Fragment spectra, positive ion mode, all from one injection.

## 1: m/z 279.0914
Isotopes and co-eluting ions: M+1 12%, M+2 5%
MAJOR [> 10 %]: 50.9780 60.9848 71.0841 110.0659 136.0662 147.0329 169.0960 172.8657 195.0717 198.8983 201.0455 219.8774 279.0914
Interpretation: Ion formula C18H16OP+; adduct and structure open. A better scan would help confirm this. Some main peaks are unassigned, so the spectrum may be mixed. Retention time: 5.5 min. Collision energy 10.

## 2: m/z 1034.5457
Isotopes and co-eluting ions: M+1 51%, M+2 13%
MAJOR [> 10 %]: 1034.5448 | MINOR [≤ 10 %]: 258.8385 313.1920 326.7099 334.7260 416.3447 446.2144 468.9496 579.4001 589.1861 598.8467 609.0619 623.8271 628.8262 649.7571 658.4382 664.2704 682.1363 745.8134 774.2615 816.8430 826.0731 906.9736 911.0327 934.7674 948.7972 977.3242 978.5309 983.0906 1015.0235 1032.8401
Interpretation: Best ion formula, uncertain: C50H84NO21+. Retention time: 5.5 min. Collision energy 10.

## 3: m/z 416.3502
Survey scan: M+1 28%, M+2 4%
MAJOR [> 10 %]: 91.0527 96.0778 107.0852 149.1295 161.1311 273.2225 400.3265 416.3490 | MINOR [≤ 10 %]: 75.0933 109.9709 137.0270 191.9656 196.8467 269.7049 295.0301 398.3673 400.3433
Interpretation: Best ion formula, uncertain: C27H46NO2+. Possibly formed in the source. Retention time: 5.5 min. Collision energy 10.

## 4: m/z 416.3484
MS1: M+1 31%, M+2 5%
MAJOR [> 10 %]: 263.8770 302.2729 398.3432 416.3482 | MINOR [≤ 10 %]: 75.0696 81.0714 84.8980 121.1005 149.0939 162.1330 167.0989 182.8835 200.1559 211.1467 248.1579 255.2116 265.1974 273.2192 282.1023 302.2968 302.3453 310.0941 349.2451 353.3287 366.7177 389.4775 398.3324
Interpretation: Best ion formula, uncertain: C27H46NO2+. Possibly formed in the source. Some main peaks are unassigned, so the spectrum may be mixed. Retention time: 5.5 min. Collision energy 10.

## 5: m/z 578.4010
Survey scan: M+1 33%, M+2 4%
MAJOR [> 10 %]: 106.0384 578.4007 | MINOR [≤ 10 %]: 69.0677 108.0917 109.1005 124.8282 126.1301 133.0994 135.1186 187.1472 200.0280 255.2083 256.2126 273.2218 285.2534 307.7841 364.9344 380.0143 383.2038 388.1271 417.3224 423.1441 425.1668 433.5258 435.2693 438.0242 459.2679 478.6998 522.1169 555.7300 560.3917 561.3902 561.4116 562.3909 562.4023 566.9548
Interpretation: Best ion formula, uncertain: C33H56NO7+. A better scan would help confirm this. Retention time: 5.5 min. Collision energy 10.

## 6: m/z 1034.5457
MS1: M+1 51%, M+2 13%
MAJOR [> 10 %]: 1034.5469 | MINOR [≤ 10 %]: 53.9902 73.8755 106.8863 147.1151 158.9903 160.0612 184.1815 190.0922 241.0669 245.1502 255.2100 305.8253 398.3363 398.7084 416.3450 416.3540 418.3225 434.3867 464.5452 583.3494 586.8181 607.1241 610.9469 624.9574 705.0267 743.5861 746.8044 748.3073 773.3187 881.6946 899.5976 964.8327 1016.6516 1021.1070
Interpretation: Best ion formula, uncertain: C50H84NO21+. Retention time: 5.5 min. Collision energy 10.

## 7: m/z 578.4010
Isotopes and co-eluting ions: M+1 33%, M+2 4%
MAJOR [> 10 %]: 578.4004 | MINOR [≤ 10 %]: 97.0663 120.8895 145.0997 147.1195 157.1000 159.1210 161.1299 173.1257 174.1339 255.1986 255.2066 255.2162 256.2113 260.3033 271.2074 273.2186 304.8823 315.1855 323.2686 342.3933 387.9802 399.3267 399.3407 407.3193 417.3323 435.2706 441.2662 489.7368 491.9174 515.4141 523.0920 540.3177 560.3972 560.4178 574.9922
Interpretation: Best ion formula, uncertain: C33H56NO7+. Retention time: 5.5 min. Collision energy 10.

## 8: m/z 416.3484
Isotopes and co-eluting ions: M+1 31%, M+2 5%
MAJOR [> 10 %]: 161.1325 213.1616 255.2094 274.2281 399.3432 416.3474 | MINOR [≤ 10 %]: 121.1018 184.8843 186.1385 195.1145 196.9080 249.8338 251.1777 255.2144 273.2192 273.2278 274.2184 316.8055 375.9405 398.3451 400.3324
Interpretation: No formula scored well. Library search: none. Retention time: 5.5 min. Collision energy 10.

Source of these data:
MS platform: Waters SYNAPT G2-S
